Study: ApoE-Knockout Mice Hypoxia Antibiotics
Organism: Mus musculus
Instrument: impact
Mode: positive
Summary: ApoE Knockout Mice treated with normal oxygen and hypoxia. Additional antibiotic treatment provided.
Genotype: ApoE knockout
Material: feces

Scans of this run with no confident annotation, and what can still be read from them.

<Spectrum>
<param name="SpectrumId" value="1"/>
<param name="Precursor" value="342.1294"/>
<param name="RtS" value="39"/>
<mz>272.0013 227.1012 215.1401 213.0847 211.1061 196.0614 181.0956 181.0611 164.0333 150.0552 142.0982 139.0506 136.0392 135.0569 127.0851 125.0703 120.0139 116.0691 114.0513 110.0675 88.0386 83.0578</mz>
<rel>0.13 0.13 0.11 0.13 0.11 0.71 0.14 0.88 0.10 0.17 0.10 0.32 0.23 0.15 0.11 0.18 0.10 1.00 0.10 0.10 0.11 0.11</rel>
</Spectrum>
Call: Tentative composition C14H20N3O7+. This scan alone may not settle the call.

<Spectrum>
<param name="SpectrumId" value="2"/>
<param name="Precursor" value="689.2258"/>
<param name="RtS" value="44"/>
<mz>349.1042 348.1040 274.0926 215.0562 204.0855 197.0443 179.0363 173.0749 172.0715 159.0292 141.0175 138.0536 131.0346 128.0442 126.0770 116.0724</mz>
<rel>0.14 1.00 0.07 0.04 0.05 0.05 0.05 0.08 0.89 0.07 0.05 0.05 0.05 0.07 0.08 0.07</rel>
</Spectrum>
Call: Tentative composition C25H41N2O20+. This scan alone may not settle the call.

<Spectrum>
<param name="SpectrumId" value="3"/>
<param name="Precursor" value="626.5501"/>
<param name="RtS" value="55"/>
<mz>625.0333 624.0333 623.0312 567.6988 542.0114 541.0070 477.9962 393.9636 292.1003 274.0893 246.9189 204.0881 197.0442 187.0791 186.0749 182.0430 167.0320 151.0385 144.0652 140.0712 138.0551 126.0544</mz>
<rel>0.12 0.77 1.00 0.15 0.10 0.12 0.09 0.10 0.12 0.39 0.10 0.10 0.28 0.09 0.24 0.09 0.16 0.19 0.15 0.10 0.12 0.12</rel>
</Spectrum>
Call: Low-mass fragments fit 144.0652 C6H10NO3+, 138.0551 C7H8NO2+. No formula scored well. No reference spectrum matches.

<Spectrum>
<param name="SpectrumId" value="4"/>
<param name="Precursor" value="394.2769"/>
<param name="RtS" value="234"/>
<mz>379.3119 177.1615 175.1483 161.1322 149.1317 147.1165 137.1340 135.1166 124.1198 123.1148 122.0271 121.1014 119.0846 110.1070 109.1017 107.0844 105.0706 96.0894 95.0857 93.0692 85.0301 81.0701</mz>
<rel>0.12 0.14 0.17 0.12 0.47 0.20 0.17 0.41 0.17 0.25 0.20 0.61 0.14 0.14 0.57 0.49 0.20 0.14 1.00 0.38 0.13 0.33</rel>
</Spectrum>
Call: [M+H]+ of C23H39NO2S; best candidate, uncertain: S-geranylgeranyl-cysteine, CC(C)=CCCC(C)=CCCC(C)=CCCC(C)=CCSCC(N)C(=O)O. Likely class: Prenol lipids.
Candidates for C23H39NO2S [M+H]+, with the chance of each: S-geranylgeranyl-cysteine, CC(C)=CCCC(C)=CCCC(C)=CCCC(C)=CCSCC(N)C(=O)O: 0.54; CC(C)=CCCC(C)=CCC(C=C(C)CCC=C(C)C)SCC(N)C(=O)O: 0.06; CC(C)=CCCC(C)=CCCC(C)=CCCC(C)=CCNC(CS)C(=O)O: 0.05; CC(C)=CCCC(C)=CCCC(C)=CCCC(C)=CCOC(=O)C(N)CS: 0.03; something else: 0.32
Fragment ions: 81.0701 = C6H9+; 93.0692 = C7H9+; 95.0857 = C7H11+; 105.0706 = C8H9+; 107.0844 = C8H11+; 109.1017 = C8H13+; 119.0846 = C9H11+; 121.1014 = C9H13+; 122.0271 = C3H8NO2S+; 135.1166 = C10H15+; 147.1165 = C11H15+; 149.1317 = C11H17+; 161.1322 = C12H17+; 175.1483 = C13H19+

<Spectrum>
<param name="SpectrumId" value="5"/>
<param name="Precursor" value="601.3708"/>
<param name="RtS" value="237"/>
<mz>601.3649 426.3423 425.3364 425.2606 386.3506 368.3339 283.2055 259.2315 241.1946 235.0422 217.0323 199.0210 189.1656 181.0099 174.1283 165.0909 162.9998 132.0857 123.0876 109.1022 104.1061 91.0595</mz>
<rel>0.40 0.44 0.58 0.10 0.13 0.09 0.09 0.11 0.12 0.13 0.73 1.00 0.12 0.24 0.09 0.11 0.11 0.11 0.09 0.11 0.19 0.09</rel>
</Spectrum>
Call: Ion C33H54NaO8+, likely [M+Na]+ of C33H54O8; structure open.
Fragment ions: 162.9998 = C6H4NaO4+; 165.0909 = C10H13O2+; 181.0099 = C6H6NaO5+; 199.0210 = C6H8NaO6+; 217.0323 = C6H10NaO7+; 235.0422 = C6H12NaO8+; 241.1946 = C18H25+; 283.2055 = C20H27O+; 425.3364 = C27H46NaO2+; 601.3649 = precursor

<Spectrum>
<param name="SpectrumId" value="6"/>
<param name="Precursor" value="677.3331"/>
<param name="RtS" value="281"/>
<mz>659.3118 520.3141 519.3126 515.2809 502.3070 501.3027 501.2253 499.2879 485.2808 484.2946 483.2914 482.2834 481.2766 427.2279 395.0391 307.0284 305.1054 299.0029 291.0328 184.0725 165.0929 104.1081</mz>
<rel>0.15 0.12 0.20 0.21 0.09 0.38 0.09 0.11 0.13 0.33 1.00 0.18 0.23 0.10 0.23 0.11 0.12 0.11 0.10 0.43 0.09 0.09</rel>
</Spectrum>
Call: Losses from the precursor: C6H10O5 to 515.2809, C6H8O6 to 501.3027. No formula scored well. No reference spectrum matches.

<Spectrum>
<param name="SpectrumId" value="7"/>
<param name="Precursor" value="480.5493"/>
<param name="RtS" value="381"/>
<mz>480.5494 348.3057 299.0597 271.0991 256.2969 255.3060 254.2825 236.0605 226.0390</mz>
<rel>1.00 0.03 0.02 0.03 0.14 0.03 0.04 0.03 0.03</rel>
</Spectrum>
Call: Tentative composition C33H70N+.

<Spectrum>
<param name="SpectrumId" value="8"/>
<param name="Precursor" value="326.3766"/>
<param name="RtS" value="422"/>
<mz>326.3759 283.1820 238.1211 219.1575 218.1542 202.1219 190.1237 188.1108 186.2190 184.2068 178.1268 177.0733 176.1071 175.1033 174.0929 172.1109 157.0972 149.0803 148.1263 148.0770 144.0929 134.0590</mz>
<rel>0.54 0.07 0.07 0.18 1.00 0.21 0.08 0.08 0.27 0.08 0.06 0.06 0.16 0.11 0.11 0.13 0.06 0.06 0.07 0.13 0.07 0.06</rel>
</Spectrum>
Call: Tentative composition C22H48N+. This scan alone may not settle the call. Much of the strong signal is not assigned to this ion.

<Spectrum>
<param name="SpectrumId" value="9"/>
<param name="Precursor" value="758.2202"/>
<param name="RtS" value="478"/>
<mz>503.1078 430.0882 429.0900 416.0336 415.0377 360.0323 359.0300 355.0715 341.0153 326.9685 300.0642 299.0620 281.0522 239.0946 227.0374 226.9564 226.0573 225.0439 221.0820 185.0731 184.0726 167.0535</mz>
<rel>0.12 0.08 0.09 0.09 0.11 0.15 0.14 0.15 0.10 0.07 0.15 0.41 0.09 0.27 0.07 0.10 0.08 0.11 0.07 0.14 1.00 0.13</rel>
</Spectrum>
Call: Likely siloxane background ion.

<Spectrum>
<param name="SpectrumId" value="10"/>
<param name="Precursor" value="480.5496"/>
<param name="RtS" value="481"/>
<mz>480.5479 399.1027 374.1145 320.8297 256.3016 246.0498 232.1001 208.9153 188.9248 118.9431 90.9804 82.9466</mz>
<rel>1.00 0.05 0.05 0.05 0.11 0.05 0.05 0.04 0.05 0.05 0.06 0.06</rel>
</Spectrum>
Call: Tentative composition C33H70N+. This scan alone may not settle the call.
